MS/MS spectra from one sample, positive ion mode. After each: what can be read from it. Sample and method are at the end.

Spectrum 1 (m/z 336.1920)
336.1896 | 98 precursor
318.2075 | 48
318.1106 | 29
245.1569 | 33
223.1047 | 582
219.0988 | 47
205.0869 | 31
203.0789 | 30
177.1007 | 240
171.1130 | 195 C8H15N2O2+
169.0948 | 28
166.0844 | 622
151.1149 | 46
149.1018 | 26
149.0528 | 52
143.1183 | 121 C7H15N2O+
131.0500 | 24
130.0667 | 24
120.0818 | 999 C8H10N+
118.0669 | 23
103.0554 | 111 C8H7+
86.0973 | 735 C5H12N+
Which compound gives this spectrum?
Tentatively Ile-Gly-Phe, CCC(C)C(N)C(=O)NCC(=O)NC(Cc1ccccc1)C(=O)O or a related isomer (C17H25N3O4, [M+H]+). Likely class: Polypeptides. Elutes at 11.4 min.
Ranked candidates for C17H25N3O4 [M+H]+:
- Ile-Gly-Phe, CCC(C)C(N)C(=O)NCC(=O)NC(Cc1ccccc1)C(=O)O, p=57%
- Leu-Gly-Phe, CC(C)CC(N)C(=O)NCC(=O)NC(Cc1ccccc1)C(=O)O, p=15%
- something else, p=28%

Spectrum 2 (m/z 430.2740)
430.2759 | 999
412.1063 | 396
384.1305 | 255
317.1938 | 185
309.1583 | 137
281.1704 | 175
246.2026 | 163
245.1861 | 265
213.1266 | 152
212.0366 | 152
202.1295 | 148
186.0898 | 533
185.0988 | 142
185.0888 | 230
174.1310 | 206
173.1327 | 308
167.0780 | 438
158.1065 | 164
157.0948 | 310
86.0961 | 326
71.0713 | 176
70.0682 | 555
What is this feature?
Ion formula probably C20H37N4O6+. What was isolated is the M+1 isotope of that ion. Elutes at 11.4 min.

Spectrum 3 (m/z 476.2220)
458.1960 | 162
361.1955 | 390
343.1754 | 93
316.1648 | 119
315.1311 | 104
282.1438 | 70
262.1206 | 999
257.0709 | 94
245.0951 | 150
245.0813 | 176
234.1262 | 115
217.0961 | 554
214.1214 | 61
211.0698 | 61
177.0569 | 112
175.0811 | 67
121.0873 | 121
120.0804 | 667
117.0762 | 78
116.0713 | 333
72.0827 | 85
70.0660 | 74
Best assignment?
Ion formula C23H31N4O7+; adduct and structure open. What was isolated is the M+1 isotope of that ion. Elutes at 11.4 min.

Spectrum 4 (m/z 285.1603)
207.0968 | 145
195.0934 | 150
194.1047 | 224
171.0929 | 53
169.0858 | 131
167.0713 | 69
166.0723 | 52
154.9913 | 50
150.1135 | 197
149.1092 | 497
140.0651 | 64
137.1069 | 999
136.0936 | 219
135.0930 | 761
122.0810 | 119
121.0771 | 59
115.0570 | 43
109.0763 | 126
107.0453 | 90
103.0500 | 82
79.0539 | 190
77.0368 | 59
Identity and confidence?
Low-mass fragments fit 122.0810 C4H12NO3+, 109.0763 C6H9N2+, 103.0500 C3H7N2O2+, 79.0539 C6H7+. Formula: undetermined. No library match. Elutes at 11.4 min.

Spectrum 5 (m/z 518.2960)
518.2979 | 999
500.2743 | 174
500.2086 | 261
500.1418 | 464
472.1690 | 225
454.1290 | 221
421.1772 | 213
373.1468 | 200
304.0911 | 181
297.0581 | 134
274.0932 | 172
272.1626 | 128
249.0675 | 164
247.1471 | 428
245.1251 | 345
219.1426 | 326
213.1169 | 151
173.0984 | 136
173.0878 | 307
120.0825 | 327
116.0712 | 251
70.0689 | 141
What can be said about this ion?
Ion formula C26H40N5O6+; adduct and structure open. A better scan would help confirm this. Elutes at 11.4 min.

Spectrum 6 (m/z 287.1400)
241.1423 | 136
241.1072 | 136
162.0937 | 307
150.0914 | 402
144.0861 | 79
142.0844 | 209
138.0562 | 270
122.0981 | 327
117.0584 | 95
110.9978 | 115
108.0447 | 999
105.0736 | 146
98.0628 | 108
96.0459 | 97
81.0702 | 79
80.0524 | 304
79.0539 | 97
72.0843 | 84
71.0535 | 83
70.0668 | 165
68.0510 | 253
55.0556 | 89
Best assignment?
Low-mass fragments fit 138.0562 C7H8NO2+, 81.0702 C6H9+, 79.0539 C6H7+. Formula: undetermined. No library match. Elutes at 11.4 min.

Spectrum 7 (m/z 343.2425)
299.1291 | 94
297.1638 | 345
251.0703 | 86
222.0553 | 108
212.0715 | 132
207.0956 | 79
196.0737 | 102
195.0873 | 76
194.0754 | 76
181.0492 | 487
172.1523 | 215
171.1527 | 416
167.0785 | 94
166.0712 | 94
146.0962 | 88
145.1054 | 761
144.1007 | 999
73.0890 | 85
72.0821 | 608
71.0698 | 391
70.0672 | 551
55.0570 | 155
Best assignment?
Low-mass fragments fit 72.0821 C4H10N+. Formula: undetermined. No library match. Elutes at 11.4 min.

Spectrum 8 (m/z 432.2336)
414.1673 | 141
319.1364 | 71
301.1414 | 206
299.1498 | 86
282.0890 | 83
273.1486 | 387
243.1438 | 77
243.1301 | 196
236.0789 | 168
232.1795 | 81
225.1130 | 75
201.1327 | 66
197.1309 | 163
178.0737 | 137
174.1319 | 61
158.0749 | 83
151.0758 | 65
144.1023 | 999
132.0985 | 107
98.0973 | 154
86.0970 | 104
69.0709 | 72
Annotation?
Low-mass fragments fit 98.0973 C6H12N+, 86.0970 C5H12N+, 69.0709 C5H9+. Formula: undetermined. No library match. Elutes at 11.4 min.

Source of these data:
Source given for the study: vinegar
Acquired on: Agilent 5977B,  TripleTOF5600
Material: commercial vinegar
Dataset: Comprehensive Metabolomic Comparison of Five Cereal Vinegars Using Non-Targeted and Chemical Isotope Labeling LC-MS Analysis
Keywords: GC-MS, LC-MS
Accession: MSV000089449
